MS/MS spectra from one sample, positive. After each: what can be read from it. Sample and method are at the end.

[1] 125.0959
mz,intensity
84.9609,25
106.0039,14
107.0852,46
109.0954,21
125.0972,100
C8H13O+; most likely C8H12O as [M+H]+. No structure assigned. Elutes at 138 s.

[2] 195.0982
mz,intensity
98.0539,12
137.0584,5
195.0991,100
Ion formula probably C9H16NaO3+. This ion alone may not settle the call. Elutes at 125 s.

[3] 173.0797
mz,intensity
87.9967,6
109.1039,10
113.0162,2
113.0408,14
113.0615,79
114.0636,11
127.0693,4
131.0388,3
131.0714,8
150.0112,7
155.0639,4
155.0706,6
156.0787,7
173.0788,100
C8H13O4+; most likely C8H12O4 as [M+H]+. No structure assigned. This scan alone may not settle the call. (p = 0.82). Elutes at 150 s.
Peaks:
113.0615 C6H9O2+ (C2H4O2 lost)
131.0714 C6H11O3+ (C2H2O lost)
155.0706 C8H11O3+ (H2O lost)
173.0788 C8H13O4+ (precursor)
Possible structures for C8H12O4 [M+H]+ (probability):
[(3S,4S,5R)-4,5-dimethyl-2-oxooxolan-3-yl] acetate, CC(=O)OC1C(=O)OC(C)C1C: 0.07
(3,4-dimethyl-2-oxooxolan-3-yl) acetate, CC(=O)OC1(C)C(=O)OCC1C: 0.04
(6-methyl-2-oxooxan-3-yl) acetate, CC(=O)OC1CCC(C)OC1=O: 0.03
not listed: 0.86

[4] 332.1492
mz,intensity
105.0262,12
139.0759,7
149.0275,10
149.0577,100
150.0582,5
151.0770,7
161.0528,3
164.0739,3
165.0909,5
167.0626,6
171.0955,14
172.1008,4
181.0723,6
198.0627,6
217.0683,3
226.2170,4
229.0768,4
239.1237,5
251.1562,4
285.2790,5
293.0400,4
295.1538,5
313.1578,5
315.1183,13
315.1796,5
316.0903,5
Ion formula probably C18H22NO5+. (p = 0.78). Elutes at 128 s.
Peaks:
139.0759 C8H11O2+
149.0577 C9H9O2+
151.0770 C9H11O2+
165.0909 C10H13O2+

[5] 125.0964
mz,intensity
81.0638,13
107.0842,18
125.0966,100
Composition C8H13O+; not identified further. This scan alone may not settle the call. (p = 0.92). Elutes at 148 s.
Peaks:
107.0842 C8H11+ (H2O lost)
125.0966 C8H13O+ (precursor)
Possible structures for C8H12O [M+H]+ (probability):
2,6-Octadienal, CC=CCCC=CC=O: 0.11
6-methylhepta-2,5-dienal, CC(C)=CCC=CC=O: 0.06
1-Acetyl-1-cyclohexene, CC(=O)C1=CCCCC1: 0.04
cyclooct-2-en-1-one, O=C1C=CCCCCC1: 0.03
not listed: 0.76

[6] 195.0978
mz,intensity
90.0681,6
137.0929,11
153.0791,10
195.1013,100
Ion formula probably C9H16NaO3+. This ion alone may not settle the call. (p = 0.87). Elutes at 128 s.
Peaks:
137.0929 C7H14NaO+ (C2H2O2 lost)
195.1013 C9H16NaO3+ (precursor)

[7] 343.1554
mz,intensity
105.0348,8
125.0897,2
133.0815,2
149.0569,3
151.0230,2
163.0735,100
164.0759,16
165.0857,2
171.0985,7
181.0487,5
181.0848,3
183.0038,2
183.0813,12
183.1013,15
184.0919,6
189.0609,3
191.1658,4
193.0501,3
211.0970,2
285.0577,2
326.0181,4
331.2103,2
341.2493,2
Likely Di(propylene glycol) dibenzoate, CC(COCC(C)OC(=O)c1ccccc1)OC(=O)c1ccccc1 (C20H22O5, [M+H]+). (p = 0.83). Elutes at 127 s.
Peaks:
105.0348 C7H5O+ benzoyl
163.0735 C10H11O2+ (piece *CC(C)OC(=O)c1ccccc1)
181.0487 C9H9O4+
183.0813 C13H11O+
183.1013 C10H15O3+
Possible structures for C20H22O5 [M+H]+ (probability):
Di(propylene glycol) dibenzoate, CC(COCC(C)OC(=O)c1ccccc1)OC(=O)c1ccccc1: 0.83
not listed: 0.17

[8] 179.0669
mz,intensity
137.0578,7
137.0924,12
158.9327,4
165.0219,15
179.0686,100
Composition C8H12NaO3+; not identified further. This ion alone may not settle the call. Elutes at 122 s.

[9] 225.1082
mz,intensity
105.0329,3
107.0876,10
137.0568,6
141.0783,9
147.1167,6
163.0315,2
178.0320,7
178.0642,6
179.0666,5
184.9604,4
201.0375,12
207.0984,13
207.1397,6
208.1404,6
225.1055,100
Precursor loses H2O to 207.0984, C2H6O to 179.0666. Elutes at 131 s.

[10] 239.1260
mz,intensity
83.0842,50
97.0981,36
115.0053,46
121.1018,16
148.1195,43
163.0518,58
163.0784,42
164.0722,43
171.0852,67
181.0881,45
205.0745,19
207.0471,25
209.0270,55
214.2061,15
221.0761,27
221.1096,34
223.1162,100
Fragments with one fitting formula: 121.1018 C9H13+, 83.0842 C6H11+. Elutes at 140 s.

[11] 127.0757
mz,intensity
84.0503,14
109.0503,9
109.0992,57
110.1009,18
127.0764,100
Composition C7H11O2+; not identified further. This scan alone may not settle the call. Elutes at 141 s.

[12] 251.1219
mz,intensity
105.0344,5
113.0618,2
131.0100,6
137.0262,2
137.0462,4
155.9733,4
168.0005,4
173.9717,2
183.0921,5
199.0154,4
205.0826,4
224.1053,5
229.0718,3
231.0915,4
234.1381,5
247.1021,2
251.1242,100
Ion formula probably C12H20NaO4+. This ion alone may not settle the call. Elutes at 130 s.

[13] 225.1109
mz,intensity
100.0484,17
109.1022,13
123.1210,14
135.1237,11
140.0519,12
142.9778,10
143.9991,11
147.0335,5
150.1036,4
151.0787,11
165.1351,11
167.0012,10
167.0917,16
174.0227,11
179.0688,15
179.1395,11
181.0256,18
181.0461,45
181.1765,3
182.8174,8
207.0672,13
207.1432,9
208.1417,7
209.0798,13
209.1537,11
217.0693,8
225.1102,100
Ion formula probably C12H17O4+. This ion alone may not settle the call. Elutes at 141 s.

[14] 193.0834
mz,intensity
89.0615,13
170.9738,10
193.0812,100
Ion formula probably C9H14NaO3+. This ion alone may not settle the call. (p = 0.85). Elutes at 142 s.
Peaks:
89.0615 C4H9O2+
193.0812 C9H14NaO3+ (precursor)

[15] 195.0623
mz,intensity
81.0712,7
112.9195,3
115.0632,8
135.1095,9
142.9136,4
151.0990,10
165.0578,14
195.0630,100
Ion formula probably C8H12NaO4+. This ion alone may not settle the call. Elutes at 150 s.

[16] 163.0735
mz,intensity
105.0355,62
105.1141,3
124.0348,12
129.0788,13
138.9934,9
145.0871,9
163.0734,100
Composition C10H11O2+; not identified further. This scan alone may not settle the call. Elutes at 140 s.

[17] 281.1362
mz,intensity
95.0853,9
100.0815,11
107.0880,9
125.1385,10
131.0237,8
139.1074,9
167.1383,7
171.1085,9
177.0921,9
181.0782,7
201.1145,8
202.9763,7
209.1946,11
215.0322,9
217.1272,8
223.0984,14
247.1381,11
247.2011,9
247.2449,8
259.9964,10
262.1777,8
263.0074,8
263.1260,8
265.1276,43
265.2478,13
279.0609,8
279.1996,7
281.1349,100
Precursor loses H2O to 263.1260. Elutes at 151 s.

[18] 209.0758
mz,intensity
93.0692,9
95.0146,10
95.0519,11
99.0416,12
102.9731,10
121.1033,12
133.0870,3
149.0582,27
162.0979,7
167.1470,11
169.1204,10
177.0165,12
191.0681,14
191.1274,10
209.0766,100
Ion formula probably C9H14NaO4+. This ion alone may not settle the call. Elutes at 140 s.

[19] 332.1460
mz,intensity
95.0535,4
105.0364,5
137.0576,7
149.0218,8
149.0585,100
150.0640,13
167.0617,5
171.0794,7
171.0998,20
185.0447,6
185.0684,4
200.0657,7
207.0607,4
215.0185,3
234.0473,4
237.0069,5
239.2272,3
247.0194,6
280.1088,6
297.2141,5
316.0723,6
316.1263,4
Composition C18H22NO5+; not identified further. This scan alone may not settle the call. (p = 0.94). Elutes at 126 s.
Peaks:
149.0218 C8H5O3+
149.0585 C9H9O2+
171.0794 C12H11O+
171.0998 C9H15O3+
185.0447 C8H9O5+

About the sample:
Source given for the study: environmental samples
Mass spectrometer: maXis
Study design: Soil swabs were collected near human cadavers placed outdoors at three facilities across four seasons to follow metabolite changes during decomposition. Blank swabs and solvent blanks were included.
Method: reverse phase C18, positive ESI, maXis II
Treatment: cadaver decomposition
Setting: semi-arid steppe facility
Material: soil swab near human cadaver
Study: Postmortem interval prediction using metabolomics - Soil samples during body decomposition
